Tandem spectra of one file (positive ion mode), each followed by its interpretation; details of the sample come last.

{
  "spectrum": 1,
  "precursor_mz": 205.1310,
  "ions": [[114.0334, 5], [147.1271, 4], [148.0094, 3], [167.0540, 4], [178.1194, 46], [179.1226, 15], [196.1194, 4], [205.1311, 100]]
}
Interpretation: Losses from the precursor: HCN to 178.1194. Ion formula probably C10H18N2NaO+. A better scan would help confirm this. Eluted at 3.7 min.

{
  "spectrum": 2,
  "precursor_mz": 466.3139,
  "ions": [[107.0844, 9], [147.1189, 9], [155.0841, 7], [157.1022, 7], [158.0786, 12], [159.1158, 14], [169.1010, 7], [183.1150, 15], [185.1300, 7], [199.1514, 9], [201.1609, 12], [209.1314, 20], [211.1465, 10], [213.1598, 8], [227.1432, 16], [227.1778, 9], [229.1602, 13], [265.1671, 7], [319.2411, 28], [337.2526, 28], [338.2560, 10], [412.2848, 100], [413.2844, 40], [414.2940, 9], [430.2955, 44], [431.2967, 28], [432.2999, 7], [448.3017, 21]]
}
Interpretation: Losses from the precursor: H2O to 448.3017, 2 H2O to 430.2955, 3 H2O to 412.2848. [M+H]+ of C26H43NO6, probably glycocholic acid, CC(CCC(=O)NCC(=O)O)C1CCC2C3C(O)CC4CC(O)CCC4(C)C3CC(O)C12C. Likely class: Steroids and steroid derivatives. Eluted at 3.7 min.
Chance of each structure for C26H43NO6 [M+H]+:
  glycocholic acid, CC(CCC(=O)NCC(=O)O)C1CCC2C3C(O)CC4CC(O)CCC4(C)C3CC(O)C12C: 0.89
  other: 0.11

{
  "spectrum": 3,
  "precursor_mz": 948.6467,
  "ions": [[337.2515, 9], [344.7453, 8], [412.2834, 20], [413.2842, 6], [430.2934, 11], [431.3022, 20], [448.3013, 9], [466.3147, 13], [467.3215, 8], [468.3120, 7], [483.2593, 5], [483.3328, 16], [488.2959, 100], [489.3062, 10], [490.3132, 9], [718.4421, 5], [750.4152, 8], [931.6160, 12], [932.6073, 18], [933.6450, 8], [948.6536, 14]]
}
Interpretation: Losses from the precursor: NH3 to 931.6160. Ion formula probably C52H90N3O12+. This ion alone may not settle the call. Eluted at 4.0 min.

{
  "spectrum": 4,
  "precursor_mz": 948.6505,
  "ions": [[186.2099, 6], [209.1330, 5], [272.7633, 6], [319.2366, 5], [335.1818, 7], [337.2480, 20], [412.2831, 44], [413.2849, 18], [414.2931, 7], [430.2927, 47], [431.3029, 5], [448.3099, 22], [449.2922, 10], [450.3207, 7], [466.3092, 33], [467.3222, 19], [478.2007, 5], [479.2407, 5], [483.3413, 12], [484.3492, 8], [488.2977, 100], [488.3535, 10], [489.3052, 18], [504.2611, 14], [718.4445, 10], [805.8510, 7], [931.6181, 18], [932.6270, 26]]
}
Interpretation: Losses from the precursor: NH3 to 931.6181. Likely glycocholic acid, CC(CCC(=O)NCC(=O)O)C1CCC2C3C(O)CC4CC(O)CCC4(C)C3CC(O)C12C or a close isomer (C26H43NO6, [2M+NH4]+). This ion alone may not settle the call. Eluted at 4.2 min.

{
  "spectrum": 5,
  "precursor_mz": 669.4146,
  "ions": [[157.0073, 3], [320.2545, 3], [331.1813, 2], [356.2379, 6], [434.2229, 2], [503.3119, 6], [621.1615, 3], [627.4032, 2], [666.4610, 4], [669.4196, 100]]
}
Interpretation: Losses from the precursor: C2H2O to 627.4032. Ion formula probably C34H62NaO11+. This ion alone may not settle the call. Eluted at 6.8 min.

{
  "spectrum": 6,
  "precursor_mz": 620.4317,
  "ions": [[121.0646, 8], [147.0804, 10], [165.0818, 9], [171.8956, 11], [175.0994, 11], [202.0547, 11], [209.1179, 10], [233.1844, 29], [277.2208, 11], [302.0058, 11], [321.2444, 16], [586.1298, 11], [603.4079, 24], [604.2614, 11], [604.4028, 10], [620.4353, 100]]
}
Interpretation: Losses from the precursor: NH3 to 603.4079. Ion formula probably C32H62NO10+. A better scan would help confirm this. Eluted at 6.8 min.

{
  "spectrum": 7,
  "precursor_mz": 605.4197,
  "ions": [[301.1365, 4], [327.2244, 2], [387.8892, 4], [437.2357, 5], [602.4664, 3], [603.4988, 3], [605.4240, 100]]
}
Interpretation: The ion is C30H62NaO10+. This ion alone may not settle the call. Eluted at 7.2 min.

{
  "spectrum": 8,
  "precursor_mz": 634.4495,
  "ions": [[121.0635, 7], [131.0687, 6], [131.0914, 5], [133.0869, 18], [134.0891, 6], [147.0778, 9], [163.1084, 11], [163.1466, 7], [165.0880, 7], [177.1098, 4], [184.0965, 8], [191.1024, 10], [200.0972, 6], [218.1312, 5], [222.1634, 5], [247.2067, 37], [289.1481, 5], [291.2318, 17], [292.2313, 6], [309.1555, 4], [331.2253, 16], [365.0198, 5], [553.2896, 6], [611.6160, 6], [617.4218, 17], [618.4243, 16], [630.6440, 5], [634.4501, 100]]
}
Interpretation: Losses from the precursor: NH3 to 617.4218. Assigned ions: 291.2318 C19H31O2+, 247.2067 C17H27O+, 133.0869 C6H13O3+. Ion formula probably C33H64NO10+. Eluted at 7.7 min.

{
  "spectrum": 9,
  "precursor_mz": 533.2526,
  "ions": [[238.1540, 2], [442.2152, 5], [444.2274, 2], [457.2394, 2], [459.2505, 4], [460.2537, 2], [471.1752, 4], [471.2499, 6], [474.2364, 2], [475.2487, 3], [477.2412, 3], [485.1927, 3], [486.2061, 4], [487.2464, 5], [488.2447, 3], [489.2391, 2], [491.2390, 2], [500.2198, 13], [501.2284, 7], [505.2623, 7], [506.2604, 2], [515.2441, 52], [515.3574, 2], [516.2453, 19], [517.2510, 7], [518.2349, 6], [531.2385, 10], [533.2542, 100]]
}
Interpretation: Losses from the precursor: H2O to 515.2441, CH4O to 501.2284, CH2O2 to 487.2464. Fragments: 515.2441 C33H31N4O2+, 505.2623 C32H33N4O2+, 501.2284 C32H29N4O2+, 487.2464 C32H31N4O+, 471.2499 C32H31N4+, 459.2505 C31H31N4+. Ion formula probably C33H33N4O3+. Eluted at 10.1 min.

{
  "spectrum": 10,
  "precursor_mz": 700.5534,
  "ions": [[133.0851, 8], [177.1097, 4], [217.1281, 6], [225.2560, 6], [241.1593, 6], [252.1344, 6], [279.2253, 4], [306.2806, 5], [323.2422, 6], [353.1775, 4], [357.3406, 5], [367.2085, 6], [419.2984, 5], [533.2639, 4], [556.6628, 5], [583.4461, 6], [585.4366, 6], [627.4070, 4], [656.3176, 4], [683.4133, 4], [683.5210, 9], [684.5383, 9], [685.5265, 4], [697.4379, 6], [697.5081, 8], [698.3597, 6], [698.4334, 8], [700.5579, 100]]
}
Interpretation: Losses from the precursor: NH3 to 683.5210. The ion is C36H78NO11+. A better scan would help confirm this. Eluted at 10.3 min.

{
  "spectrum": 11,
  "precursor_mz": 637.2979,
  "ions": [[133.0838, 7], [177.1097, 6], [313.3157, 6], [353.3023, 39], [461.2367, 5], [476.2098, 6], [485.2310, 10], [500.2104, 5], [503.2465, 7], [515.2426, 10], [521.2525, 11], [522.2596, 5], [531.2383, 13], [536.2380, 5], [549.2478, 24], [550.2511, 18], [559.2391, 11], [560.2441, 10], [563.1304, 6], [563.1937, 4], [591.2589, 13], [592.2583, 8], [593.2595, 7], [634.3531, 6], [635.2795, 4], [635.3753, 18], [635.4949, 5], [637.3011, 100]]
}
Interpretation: Losses from the precursor: C2H6O to 591.2589. Ion formula probably C34H46NaO10+. Eluted at 10.4 min.

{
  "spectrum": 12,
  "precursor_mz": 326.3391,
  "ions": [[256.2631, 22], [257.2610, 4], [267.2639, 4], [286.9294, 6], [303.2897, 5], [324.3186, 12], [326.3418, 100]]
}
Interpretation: Losses from the precursor: C3H9N to 267.2639. Ion formula probably C21H44NO+. A better scan would help confirm this. Eluted at 11.1 min.

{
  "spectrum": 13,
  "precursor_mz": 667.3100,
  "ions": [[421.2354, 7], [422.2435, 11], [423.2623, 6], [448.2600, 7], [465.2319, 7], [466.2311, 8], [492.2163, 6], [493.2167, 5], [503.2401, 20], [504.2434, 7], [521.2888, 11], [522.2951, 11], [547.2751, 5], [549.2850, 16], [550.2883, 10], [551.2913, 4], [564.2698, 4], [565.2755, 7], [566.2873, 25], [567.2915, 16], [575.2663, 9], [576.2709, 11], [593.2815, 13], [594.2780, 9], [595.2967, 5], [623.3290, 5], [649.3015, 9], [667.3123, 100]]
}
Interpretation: Losses from the precursor: H2O to 649.3015. C38H43N4O7+; most likely C38H42N4O7 as [M+H]+. No structure assigned. Likely class: Tetrapyrroles and derivatives. Eluted at 11.2 min.
Chance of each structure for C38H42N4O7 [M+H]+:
  C=Cc1c(C)c2cc3nc(c4c5nc(cc6[nH]c(cc1[nH]2)c(C)c6CC)C(C)=C5C(=O)OC4(O)C(=O)OCC)C(CCC(=O)OCC)C3C: 0.44
  COC(=O)CCC1=C(C)C2=NC1=CC1=NC(=Cc3[nH]c(c(=C(C)O)c3C)=CC3=NC(=C2)C(CCC(=O)OC)=C3C)C(C)=C1CCC(=O)OC: 0.06
  CCOC(=O)CC(O)=c1c(C)c2[nH]c1=CC1=NC(=CC3=NC(=CC4=NC(=C2)C(C)=C4CCC(=O)OC)C(CCC(=O)OC)=C3C)C(C)=C1C: 0.04
  other: 0.46

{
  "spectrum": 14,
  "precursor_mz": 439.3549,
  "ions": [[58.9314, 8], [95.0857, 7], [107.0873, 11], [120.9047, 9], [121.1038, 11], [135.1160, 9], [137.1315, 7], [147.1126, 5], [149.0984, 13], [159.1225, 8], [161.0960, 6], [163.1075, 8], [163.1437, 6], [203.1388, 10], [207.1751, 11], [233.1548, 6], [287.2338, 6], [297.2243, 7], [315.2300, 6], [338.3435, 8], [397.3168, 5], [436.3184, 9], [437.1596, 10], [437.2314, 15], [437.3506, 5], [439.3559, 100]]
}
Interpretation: Ion formula probably C30H47O2+. A better scan would help confirm this. Eluted at 11.2 min.

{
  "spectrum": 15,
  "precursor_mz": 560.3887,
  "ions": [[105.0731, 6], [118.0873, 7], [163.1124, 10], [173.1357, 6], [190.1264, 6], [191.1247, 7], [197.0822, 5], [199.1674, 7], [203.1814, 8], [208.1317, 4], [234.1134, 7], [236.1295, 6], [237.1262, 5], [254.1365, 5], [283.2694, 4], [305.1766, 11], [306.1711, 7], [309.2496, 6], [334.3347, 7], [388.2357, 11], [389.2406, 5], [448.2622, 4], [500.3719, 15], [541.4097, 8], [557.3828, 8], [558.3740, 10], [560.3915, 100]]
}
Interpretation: Losses from the precursor: C2H4O2 to 500.3719. Ion formula probably C31H55NNaO6+. A better scan would help confirm this. Eluted at 11.3 min.

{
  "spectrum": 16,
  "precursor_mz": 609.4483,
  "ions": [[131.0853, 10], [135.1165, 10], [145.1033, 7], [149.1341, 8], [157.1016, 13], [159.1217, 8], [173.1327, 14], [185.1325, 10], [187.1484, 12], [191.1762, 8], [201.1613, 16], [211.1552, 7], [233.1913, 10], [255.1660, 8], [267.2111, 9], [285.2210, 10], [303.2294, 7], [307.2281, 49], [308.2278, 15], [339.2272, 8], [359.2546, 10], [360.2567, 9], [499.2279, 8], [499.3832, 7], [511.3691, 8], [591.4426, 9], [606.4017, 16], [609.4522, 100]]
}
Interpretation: Fragment formulas: 307.2281 C19H31O3+, 173.1327 C13H17+. Ion formula probably C39H61O5+. Eluted at 11.4 min.

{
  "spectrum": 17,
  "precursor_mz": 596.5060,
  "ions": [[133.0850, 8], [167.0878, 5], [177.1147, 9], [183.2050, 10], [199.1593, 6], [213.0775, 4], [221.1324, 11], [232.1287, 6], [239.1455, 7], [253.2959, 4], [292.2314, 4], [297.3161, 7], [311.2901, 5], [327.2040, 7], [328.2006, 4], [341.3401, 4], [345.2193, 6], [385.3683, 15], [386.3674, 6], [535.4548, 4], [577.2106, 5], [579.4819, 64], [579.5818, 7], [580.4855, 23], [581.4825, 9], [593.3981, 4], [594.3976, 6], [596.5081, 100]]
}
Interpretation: Losses from the precursor: NH3 to 579.4819. The ion is C32H70NO8+. A better scan would help confirm this. Eluted at 11.5 min.

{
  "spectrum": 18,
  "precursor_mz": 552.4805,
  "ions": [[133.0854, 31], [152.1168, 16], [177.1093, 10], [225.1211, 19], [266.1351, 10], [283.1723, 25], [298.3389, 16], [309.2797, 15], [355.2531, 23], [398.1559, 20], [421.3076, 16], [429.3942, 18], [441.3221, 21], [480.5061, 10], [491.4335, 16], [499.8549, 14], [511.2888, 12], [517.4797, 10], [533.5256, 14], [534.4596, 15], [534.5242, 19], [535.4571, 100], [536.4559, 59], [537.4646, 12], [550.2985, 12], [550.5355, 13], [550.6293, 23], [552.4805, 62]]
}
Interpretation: Losses from the precursor: NH3 to 535.4571. The ion is C30H66NO7+. A better scan would help confirm this. Eluted at 11.6 min.

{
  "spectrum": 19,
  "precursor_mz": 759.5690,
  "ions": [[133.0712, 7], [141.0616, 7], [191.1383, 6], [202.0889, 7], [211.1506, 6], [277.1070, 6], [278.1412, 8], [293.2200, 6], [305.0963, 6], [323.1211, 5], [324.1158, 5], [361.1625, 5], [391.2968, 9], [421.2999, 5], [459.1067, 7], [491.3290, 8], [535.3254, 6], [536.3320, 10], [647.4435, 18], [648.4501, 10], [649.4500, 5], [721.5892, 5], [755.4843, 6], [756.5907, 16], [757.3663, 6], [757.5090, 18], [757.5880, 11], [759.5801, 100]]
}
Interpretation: Ion formula probably C44H80NaO8+. A better scan would help confirm this. Eluted at 11.6 min.

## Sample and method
Source: Cyanobacteria
Instrument: maXis
Preparation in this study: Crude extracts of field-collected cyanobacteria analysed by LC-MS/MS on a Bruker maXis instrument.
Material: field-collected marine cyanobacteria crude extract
Method: maXis LC-MS/MS
Dataset: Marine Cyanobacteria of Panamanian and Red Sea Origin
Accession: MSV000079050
